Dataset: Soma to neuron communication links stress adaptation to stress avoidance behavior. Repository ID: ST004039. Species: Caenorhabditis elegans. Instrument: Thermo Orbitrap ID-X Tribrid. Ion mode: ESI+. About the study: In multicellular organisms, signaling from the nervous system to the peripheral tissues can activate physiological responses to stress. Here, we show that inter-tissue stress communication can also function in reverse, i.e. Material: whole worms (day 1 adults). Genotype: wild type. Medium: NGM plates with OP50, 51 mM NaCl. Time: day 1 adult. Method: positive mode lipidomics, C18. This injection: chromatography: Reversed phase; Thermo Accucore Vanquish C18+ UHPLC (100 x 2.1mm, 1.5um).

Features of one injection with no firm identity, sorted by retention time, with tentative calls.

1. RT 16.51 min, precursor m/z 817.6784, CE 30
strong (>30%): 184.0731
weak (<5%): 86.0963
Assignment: Tentative composition C46H94N2O7P+. Another ion of the same compound would help confirm this. Confidence 0.79.
Fragment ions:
184.0731 C5H15NO4P+

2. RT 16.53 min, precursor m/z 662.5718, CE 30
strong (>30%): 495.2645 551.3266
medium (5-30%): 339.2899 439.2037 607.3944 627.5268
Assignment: Composition C41H76NO5+; not identified further. Much of the strong signal is not assigned to this ion.

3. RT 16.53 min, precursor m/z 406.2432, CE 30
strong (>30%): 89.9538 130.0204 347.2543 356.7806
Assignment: Tentative composition C19H36NO8+. A better scan would help confirm this. Much of the strong signal is not assigned to this ion.

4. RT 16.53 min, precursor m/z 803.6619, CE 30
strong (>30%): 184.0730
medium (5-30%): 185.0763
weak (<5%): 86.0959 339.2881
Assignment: Tentative composition C45H92N2O7P+. Confidence 0.72. The spectrum may be mixed.
Fragment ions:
184.0730 C5H15NO4P+

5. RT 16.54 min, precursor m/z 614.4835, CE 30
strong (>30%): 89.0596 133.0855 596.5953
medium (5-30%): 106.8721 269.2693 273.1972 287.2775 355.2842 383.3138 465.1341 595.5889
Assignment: Ion C31H68NO10+, likely [M+NH4]+ of C31H64O10; structure open.

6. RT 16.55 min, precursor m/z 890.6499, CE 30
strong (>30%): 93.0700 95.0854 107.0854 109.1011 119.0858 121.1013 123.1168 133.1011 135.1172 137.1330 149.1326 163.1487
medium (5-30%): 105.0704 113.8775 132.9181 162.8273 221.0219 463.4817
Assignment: Low-mass fragments fit 149.1326 C11H17+, 133.1011 C10H13+, 123.1168 C9H15+, 121.1013 C9H13+, 109.1011 C8H13+, 107.0854 C8H11+, 95.0854 C7H11+, 93.0700 C7H9+. Formula: undetermined. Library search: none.

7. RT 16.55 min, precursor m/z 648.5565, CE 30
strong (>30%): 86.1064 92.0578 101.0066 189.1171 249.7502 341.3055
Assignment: Composition C40H74NO5+; not identified further. A better scan would help confirm this. Much of the strong signal is not assigned to this ion.

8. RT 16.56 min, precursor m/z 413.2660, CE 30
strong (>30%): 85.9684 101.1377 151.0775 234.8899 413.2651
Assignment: Composition C24H38NaO4+; not identified further. A better scan would help confirm this. Much of the strong signal is not assigned to this ion.

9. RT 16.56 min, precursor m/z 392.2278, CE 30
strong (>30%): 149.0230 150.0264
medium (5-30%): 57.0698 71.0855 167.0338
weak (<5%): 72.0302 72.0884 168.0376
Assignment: Tentative composition C18H34NO8+. The call may need more than this one scan. Confidence 0.63. The spectrum may be mixed.
Fragment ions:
167.0338 C8H7O4+
149.0230 C8H5O3+
71.0855 C5H11+
57.0698 C4H9+

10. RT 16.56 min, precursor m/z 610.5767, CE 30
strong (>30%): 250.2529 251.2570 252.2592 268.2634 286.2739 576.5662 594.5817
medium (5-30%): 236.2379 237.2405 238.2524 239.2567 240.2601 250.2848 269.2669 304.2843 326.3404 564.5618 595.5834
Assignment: Composition C38H76NO4+; not identified further.

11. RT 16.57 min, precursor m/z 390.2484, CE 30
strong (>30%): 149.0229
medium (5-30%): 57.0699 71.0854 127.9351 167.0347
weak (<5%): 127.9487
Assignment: Low-mass fragments fit 71.0854 C5H11+, 57.0699 C4H9+. Formula: undetermined. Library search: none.

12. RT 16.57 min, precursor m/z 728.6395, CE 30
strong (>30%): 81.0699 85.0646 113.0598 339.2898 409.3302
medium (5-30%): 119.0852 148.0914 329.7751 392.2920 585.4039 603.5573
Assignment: Tentative composition C43H86NO7+. A better scan would help confirm this.

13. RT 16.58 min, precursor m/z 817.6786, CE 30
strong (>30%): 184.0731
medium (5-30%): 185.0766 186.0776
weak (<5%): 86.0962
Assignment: Tentative composition C46H94N2O7P+. Another ion of the same compound would help confirm this. Confidence 0.89.
Fragment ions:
184.0731 C5H15NO4P+

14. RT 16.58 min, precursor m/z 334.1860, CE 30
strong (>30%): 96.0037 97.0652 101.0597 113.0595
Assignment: Tentative composition C15H28NO7+. Confidence 0.79.
Fragment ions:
113.0595 C6H9O2+
101.0597 C5H9O2+
97.0652 C6H9O+

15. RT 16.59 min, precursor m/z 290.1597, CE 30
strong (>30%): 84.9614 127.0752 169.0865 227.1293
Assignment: Ion C13H24NO6+, likely [M+NH4]+ of C13H20O6; structure open. A better scan would help confirm this. Confidence 0.79.
Fragment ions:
169.0865 C9H13O3+
127.0752 C7H11O2+

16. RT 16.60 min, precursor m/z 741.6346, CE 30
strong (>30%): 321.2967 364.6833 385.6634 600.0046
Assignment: Composition C43H85N2O7+; not identified further. Another ion of the same compound would help confirm this. Much of the strong signal is not assigned to this ion.

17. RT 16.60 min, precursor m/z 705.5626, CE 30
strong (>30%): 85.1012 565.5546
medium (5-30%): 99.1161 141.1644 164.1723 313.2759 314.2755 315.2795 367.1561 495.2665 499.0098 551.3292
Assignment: Ion C41H78NaO7+, likely [M+Na]+ of C41H78O7; structure open. Another ion of the same compound would help confirm this. Confidence 0.86.
Fragment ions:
565.5546 C37H73O3+
141.1644 C10H21+
99.1161 C7H15+
85.1012 C6H13+

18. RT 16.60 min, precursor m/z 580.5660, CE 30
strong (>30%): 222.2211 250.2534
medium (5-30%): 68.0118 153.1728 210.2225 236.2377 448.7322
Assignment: Likely the lipid Cer 37:1;O2 (C37H73NO3, [M+H]+). Confidence 0.74.
Fragment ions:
236.2377 C16H30N+
222.2211 C15H28N+

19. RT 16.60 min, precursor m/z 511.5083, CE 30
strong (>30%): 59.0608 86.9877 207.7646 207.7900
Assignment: Likely inorganic or metal-containing ion. Confidence 0.65.

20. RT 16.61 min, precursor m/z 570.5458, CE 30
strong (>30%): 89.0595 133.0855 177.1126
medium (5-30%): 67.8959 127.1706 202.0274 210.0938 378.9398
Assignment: Tentative composition C35H72NO4+. A better scan would help confirm this. Confidence 0.77.

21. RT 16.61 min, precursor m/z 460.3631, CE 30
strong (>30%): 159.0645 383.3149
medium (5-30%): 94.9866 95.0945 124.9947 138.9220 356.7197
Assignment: Tentative composition C25H50NO6+. Confidence 0.74.
Fragment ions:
383.3149 C23H43O4+ (loss of C2H7NO2)
159.0645 C7H11O4+

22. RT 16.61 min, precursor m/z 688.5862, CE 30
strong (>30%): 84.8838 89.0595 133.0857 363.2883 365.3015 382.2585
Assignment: Tentative composition C43H78NO5+. Confidence 0.57.
Fragment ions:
382.2585 C21H36NO5+
363.2883 C23H39O3+

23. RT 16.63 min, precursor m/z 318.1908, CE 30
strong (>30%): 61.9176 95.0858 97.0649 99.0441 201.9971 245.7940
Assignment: Composition C15H28NO6+; not identified further. A better scan would help confirm this. Confidence 0.91.
Fragment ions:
99.0441 C5H7O2+
97.0649 C6H9O+
95.0858 C7H11+

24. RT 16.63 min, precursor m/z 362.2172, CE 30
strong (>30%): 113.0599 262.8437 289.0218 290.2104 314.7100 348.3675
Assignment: Composition C17H32NO7+; not identified further. A better scan would help confirm this. Much of the strong signal is not assigned to this ion.

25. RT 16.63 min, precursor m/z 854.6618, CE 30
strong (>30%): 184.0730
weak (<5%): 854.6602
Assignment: Tentative composition C49H93NO8P+. Confidence 0.82.
Fragment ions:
854.6602 C49H93NO8P+ (precursor)
184.0730 C5H15NO4P+
